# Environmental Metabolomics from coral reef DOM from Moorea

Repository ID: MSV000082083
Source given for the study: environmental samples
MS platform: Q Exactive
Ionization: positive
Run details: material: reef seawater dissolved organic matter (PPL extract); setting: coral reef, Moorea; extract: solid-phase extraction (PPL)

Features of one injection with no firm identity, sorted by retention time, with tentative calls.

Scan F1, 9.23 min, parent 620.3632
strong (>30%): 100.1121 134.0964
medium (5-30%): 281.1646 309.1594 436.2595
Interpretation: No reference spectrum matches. No confident formula. By mass alone: 134.0964 C9H12N+, 100.1121 C6H14N+.

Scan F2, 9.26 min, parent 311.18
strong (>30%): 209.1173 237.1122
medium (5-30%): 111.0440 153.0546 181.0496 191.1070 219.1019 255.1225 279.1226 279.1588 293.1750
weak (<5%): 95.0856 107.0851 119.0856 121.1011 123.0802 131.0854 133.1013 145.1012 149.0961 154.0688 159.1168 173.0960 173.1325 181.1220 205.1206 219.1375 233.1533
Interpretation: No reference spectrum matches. No confident formula. By mass alone: 111.0440 C6H7O2+.

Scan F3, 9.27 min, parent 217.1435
strong (>30%): 97.1012 107.0855 125.0961 203.1277
medium (5-30%): 79.0544 83.0856 93.0699 135.0804 153.0910 157.1222
weak (<5%): 81.0700 109.1013 111.0805 117.0698 143.1068 157.1018 171.1015 171.1167 199.1109
Interpretation: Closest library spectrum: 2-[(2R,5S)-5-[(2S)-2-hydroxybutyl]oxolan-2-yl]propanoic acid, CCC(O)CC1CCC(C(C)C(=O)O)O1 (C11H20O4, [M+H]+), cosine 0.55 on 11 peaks; too weak to name it. No confident formula. By mass alone: 157.1222 C9H17O2+, 125.0961 C8H13O+, 97.1012 C7H13+, 83.0856 C6H11+.

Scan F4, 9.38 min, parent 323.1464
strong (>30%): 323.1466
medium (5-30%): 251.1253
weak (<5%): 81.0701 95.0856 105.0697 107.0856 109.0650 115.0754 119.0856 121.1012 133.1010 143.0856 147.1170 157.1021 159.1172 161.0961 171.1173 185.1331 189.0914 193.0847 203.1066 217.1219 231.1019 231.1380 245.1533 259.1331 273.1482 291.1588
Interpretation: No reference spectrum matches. No confident formula. By mass alone: 171.1173 C13H15+.

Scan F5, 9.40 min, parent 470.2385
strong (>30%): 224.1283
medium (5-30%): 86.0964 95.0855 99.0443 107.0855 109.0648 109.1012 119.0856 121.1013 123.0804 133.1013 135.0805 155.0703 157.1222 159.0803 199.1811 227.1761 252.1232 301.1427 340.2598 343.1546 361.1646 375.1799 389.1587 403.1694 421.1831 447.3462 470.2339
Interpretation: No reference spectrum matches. No confident formula. By mass alone: 157.1222 C9H17O2+, 155.0703 C8H11O3+, 135.0805 C9H11O+, 133.1013 C10H13+, 123.0804 C8H11O+, 121.1013 C9H13+, 119.0856 C9H11+, 109.1012 C8H13+, 109.0648 C7H9O+, 107.0855 C8H11+, 99.0443 C5H7O2+, 95.0855 C7H11+, 86.0964 C5H12N+.

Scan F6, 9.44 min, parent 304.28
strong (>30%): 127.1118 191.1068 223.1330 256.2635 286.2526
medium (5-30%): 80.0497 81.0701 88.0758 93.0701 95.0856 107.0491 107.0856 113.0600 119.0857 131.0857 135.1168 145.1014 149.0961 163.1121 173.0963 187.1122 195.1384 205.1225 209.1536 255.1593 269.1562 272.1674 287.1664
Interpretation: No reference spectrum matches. No confident formula. By mass alone: 95.0856 C7H11+, 93.0701 C7H9+, 88.0758 C4H10NO+, 81.0701 C6H9+, 80.0497 C5H6N+.

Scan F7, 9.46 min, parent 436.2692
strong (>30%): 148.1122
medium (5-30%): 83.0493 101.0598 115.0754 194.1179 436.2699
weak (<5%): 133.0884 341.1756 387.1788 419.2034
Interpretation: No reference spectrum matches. No confident formula. By mass alone: 148.1122 C10H14N+, 115.0754 C6H11O2+, 101.0598 C5H9O2+, 83.0493 C5H7O+.

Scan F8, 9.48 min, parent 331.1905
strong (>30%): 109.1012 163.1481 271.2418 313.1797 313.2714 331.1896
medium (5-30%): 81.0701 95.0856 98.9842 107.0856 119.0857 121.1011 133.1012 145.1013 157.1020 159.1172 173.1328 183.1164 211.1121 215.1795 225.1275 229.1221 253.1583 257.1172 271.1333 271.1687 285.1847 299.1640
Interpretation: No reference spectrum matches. No confident formula. By mass alone: 173.1328 C13H17+, 163.1481 C12H19+, 159.1172 C12H15+, 145.1013 C11H13+, 133.1012 C10H13+, 121.1011 C9H13+, 119.0857 C9H11+, 109.1012 C8H13+, 107.0856 C8H11+, 95.0856 C7H11+, 81.0701 C6H9+.

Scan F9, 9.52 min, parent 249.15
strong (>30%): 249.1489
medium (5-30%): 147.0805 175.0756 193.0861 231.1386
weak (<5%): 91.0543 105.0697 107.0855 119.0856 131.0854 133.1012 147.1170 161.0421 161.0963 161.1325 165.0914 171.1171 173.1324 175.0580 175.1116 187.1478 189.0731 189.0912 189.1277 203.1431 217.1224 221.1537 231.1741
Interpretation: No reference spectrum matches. No confident formula. By mass alone: 173.1324 C13H17+, 171.1171 C13H15+, 165.0914 C10H13O2+, 161.1325 C12H17+, 147.1170 C11H15+, 133.1012 C10H13+, 131.0854 C10H11+, 119.0856 C9H11+, 107.0855 C8H11+, 105.0697 C8H9+, 91.0543 C7H7+. Commonly read as 91.0543 (benzyl or tropylium), though other structures fit.

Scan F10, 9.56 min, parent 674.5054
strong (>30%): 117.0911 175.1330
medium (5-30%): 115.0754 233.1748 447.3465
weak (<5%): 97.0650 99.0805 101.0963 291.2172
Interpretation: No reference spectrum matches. No confident formula. By mass alone: 117.0911 C6H13O2+, 115.0754 C6H11O2+.

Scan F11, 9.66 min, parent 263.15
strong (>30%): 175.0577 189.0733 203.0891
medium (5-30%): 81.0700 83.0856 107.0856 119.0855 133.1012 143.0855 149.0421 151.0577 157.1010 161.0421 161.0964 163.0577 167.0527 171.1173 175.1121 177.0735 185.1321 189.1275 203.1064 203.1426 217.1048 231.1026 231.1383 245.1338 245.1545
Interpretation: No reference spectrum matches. No confident formula. By mass alone: 157.1010 C12H13+, 143.0855 C11H11+, 133.1012 C10H13+, 119.0855 C9H11+, 107.0856 C8H11+, 83.0856 C6H11+, 81.0700 C6H9+.

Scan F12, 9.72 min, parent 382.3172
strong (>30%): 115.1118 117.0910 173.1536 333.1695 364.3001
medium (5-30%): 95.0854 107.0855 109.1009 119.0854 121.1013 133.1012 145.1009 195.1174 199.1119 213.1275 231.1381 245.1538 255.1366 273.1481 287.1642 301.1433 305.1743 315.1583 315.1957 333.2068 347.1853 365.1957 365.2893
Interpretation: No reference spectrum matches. No confident formula. By mass alone: 173.1536 C10H21O2+, 145.1009 C11H13+, 133.1012 C10H13+, 121.1013 C9H13+, 119.0854 C9H11+, 117.0910 C6H13O2+, 115.1118 C7H15O+, 109.1009 C8H13+, 107.0855 C8H11+, 95.0854 C7H11+.

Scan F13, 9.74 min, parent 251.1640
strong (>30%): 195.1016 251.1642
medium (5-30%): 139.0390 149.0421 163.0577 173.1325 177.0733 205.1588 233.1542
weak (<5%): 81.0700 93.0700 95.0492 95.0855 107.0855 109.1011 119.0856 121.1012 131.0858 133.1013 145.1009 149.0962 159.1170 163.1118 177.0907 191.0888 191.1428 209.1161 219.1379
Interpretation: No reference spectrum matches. No confident formula. By mass alone: 173.1325 C13H17+, 139.0390 C7H7O3+.

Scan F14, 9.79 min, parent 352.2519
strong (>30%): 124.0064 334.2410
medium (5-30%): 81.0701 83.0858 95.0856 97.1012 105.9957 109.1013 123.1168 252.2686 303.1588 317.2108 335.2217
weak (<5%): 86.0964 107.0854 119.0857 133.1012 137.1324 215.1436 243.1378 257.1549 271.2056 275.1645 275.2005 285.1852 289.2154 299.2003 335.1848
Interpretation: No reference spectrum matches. No confident formula. By mass alone: 123.1168 C9H15+, 109.1013 C8H13+, 97.1012 C7H13+, 95.0856 C7H11+, 83.0858 C6H11+, 81.0701 C6H9+.

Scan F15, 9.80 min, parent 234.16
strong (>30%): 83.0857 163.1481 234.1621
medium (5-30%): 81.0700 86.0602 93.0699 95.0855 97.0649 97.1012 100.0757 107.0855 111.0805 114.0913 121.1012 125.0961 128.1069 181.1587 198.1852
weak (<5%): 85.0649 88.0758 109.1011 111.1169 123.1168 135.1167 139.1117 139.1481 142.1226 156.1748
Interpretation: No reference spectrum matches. No confident formula. By mass alone: 163.1481 C12H19+, 156.1748 C10H22N+, 142.1226 C8H16NO+, 139.1481 C10H19+, 139.1117 C9H15O+, 135.1167 C10H15+, 128.1069 C7H14NO+, 125.0961 C8H13O+, 123.1168 C9H15+, 121.1012 C9H13+, 114.0913 C6H12NO+, 111.1169 C8H15+, 111.0805 C7H11O+, 109.1011 C8H13+, 107.0855 C8H11+, 100.0757 C5H10NO+, 97.1012 C7H13+, 97.0649 C6H9O+, 95.0855 C7H11+, 93.0699 C7H9+, 88.0758 C4H10NO+, 86.0602 C4H8NO+, 85.0649 C5H9O+, 83.0857 C6H11+, 81.0700 C6H9+.
